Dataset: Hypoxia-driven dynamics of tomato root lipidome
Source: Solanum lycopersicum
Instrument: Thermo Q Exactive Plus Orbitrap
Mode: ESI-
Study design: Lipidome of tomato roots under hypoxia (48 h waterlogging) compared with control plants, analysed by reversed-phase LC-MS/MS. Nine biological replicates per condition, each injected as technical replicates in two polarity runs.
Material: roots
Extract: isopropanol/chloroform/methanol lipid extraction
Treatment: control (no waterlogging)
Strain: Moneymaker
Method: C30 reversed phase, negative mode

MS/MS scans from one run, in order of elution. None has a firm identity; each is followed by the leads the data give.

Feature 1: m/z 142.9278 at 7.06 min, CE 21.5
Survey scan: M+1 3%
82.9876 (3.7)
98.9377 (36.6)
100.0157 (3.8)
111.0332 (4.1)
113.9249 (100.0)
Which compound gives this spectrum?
Likely inorganic or metal-containing ion. (p = 0.65)

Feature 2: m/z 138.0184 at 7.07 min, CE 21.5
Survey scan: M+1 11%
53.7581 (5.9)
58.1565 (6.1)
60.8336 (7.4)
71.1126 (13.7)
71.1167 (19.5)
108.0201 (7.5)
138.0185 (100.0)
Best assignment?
Likely inorganic or metal-containing ion. This scan alone may not settle the call. (p = 0.78)

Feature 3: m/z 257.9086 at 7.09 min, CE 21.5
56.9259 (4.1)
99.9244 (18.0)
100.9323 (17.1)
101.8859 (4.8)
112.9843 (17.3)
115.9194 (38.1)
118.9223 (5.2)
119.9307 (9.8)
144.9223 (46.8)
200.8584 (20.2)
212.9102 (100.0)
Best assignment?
Likely inorganic or metal-containing ion. (p = 0.80)

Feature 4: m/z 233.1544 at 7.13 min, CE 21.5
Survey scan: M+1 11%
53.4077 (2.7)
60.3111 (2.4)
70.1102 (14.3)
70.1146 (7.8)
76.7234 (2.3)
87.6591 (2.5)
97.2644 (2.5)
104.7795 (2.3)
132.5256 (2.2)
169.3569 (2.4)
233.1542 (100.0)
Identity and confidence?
Tentative composition C15H21O2-. This scan alone may not settle the call.

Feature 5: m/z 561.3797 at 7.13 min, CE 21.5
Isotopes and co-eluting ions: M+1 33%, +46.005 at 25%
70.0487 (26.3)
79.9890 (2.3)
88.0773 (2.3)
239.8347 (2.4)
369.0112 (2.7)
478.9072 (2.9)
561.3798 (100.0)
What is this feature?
Tentative composition C33H53O7-. This scan alone may not settle the call.

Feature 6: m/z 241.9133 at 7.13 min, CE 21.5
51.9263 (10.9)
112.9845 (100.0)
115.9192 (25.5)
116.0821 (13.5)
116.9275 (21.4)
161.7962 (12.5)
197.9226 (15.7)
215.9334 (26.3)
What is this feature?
Likely inorganic or metal-containing ion. (p = 0.80)

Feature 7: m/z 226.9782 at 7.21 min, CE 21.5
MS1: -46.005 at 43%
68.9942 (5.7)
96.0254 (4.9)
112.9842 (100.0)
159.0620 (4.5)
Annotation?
Likely inorganic or metal-containing ion. This scan alone may not settle the call. (p = 0.78)

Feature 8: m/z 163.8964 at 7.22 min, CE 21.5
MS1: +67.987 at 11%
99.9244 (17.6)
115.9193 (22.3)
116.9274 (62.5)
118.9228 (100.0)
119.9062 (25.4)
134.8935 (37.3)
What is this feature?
Likely inorganic or metal-containing ion. (p = 0.80)

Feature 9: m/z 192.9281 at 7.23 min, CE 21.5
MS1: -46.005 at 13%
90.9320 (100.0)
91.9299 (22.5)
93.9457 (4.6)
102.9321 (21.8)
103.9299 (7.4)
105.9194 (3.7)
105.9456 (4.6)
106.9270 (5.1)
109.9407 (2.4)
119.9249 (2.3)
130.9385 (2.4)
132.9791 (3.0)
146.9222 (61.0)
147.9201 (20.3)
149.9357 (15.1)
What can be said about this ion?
Likely inorganic or metal-containing ion. (p = 0.80)

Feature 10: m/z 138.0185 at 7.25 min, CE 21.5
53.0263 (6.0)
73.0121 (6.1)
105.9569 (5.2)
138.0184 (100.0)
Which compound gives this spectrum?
Likely inorganic or metal-containing ion. This scan alone may not settle the call. (p = 0.78)

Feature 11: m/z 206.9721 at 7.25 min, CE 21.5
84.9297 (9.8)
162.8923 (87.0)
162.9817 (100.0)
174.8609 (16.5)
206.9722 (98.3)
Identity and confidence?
Likely inorganic or metal-containing ion. This scan alone may not settle the call. (p = 0.78)

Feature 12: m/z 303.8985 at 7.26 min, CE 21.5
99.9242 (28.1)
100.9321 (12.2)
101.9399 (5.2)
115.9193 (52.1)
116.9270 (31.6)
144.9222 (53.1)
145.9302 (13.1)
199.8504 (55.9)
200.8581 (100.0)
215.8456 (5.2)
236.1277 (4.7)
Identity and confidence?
Likely inorganic or metal-containing ion. (p = 0.80)

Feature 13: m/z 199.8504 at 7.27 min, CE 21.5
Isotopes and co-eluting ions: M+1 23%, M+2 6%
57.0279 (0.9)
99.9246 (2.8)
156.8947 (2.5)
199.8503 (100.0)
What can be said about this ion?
Likely inorganic or metal-containing ion. This scan alone may not settle the call. (p = 0.78)

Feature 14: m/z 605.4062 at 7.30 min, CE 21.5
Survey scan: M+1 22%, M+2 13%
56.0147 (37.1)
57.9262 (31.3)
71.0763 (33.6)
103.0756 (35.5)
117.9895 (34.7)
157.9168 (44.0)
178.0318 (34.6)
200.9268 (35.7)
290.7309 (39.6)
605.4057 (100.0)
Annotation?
Tentative composition C35H57O8-. This scan alone may not settle the call. Much of the strong signal is not assigned to this ion.

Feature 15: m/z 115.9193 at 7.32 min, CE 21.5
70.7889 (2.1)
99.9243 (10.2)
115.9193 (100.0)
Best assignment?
Likely inorganic or metal-containing ion. This scan alone may not settle the call. (p = 0.78)

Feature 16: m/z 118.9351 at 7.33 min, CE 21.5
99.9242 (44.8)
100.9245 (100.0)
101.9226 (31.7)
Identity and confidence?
Likely inorganic or metal-containing ion. This scan alone may not settle the call. (p = 0.78) The spectrum may be mixed.

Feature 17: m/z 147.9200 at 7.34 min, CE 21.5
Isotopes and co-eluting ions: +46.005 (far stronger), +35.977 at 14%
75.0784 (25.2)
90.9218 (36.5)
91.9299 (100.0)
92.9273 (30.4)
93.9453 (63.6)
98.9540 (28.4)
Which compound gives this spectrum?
Likely inorganic or metal-containing ion. (p = 0.80)

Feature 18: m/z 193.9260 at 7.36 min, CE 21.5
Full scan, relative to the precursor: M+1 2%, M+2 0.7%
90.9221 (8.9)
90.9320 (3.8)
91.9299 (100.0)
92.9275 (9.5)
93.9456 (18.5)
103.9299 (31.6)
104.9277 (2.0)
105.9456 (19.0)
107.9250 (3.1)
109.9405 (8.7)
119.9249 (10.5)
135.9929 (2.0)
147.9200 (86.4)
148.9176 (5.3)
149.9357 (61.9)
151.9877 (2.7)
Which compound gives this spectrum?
Likely inorganic or metal-containing ion. (p = 0.80)

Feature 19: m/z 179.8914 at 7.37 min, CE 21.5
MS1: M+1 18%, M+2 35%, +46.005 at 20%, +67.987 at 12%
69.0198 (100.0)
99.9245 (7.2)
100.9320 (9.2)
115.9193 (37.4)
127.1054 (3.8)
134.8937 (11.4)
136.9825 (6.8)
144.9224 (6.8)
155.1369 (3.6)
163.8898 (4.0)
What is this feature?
Likely inorganic or metal-containing ion. (p = 0.80)

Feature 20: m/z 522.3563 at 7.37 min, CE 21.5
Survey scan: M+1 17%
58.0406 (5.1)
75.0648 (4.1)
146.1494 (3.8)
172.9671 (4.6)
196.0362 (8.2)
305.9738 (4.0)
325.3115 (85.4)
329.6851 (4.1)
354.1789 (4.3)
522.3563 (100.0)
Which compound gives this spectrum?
Likely formula C26H54NO7P ([M-H]-, ion C26H53NO7P-). This scan alone may not settle the call. (p = 0.81).
Annotated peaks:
  m/z 522.3563 C26H53NO7P- precursor
  m/z 325.3115 C21H41O2-

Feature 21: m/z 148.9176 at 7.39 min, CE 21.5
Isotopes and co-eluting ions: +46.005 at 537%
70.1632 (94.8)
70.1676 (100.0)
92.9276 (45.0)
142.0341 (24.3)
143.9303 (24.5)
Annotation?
Likely inorganic or metal-containing ion. This scan alone may not settle the call. (p = 0.78)

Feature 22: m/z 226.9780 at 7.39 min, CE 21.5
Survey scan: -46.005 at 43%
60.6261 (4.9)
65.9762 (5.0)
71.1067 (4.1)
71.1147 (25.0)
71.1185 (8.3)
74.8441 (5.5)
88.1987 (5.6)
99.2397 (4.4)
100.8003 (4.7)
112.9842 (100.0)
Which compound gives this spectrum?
Likely inorganic or metal-containing ion. This scan alone may not settle the call. (p = 0.78)

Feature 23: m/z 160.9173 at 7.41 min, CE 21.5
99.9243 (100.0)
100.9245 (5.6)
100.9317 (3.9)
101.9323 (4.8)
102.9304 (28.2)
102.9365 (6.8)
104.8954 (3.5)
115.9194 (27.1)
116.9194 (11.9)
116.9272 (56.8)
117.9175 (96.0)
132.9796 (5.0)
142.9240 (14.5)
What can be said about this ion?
Likely inorganic or metal-containing ion. (p = 0.80) The spectrum may be mixed.

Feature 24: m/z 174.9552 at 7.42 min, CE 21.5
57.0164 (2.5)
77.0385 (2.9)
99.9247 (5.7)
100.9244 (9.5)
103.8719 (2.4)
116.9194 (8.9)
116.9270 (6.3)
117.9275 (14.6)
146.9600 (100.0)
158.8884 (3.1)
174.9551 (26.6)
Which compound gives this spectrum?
Likely inorganic or metal-containing ion. (p = 0.80)

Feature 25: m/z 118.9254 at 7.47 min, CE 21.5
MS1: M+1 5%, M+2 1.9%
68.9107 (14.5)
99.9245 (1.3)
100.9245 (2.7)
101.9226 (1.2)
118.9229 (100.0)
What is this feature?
Likely inorganic or metal-containing ion. (p = 0.80)
